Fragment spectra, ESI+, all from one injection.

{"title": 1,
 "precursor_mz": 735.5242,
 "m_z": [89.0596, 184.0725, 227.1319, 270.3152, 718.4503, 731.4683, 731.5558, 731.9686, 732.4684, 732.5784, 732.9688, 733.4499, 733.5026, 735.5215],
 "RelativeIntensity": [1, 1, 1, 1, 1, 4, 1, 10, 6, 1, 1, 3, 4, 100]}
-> Ion formula probably C37H76NaO12+. This ion alone may not settle the call. RT = 6.8 min

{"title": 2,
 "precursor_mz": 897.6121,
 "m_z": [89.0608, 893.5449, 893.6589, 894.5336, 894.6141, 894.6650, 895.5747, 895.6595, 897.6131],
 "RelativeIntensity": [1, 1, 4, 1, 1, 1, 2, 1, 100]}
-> Ion formula probably C44H90NaO16+. This ion alone may not settle the call. RT = 6.8 min

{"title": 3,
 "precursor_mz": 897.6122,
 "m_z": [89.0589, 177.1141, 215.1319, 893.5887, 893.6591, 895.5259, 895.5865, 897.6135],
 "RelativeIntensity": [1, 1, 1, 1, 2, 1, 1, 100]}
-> Ion formula probably C44H90NaO16+. This ion alone may not settle the call. RT = 6.8 min

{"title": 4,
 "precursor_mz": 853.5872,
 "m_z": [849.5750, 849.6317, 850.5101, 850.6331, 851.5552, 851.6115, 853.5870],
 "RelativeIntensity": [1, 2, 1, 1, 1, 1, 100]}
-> Ion formula probably C42H86NaO15+. This ion alone may not settle the call. RT = 6.8 min

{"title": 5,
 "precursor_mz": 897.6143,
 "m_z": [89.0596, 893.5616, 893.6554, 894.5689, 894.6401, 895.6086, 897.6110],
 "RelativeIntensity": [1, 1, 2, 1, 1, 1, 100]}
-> Ion formula probably C44H90NaO16+. This ion alone may not settle the call. RT = 6.8 min

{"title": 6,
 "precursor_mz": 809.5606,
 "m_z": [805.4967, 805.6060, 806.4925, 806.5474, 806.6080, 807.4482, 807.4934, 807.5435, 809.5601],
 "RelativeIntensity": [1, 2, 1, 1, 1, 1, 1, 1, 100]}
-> Ion formula probably C40H82NaO14+. This ion alone may not settle the call. RT = 6.8 min

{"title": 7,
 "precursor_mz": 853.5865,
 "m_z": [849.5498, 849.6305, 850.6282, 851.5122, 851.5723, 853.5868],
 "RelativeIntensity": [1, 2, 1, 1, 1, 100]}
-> Ion formula probably C42H86NaO15+. This ion alone may not settle the call. RT = 6.8 min

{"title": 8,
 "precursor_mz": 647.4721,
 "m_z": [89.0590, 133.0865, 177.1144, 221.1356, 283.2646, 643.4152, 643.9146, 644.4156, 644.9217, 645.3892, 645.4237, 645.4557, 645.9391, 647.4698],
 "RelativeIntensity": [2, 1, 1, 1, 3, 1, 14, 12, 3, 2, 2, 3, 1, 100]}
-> By mass alone: 89.0590 C4H9O2+. RT = 6.9 min
